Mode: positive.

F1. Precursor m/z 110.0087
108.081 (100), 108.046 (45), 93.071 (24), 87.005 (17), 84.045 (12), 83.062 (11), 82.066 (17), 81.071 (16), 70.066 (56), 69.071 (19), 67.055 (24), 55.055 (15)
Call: No annotation. Eluted at 0.6 min.

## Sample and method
Source given for the study: Law enforcement seizures, Powder
Study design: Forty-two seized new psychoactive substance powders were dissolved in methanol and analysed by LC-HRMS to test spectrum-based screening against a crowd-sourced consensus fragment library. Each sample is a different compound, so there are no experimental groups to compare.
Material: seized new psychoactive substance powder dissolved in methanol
Extract: methanol
Project: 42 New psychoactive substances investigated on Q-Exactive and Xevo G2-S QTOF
Keywords: new psychoactive substances, NPS, data dependent acquisition, data independent acquisition
Accession: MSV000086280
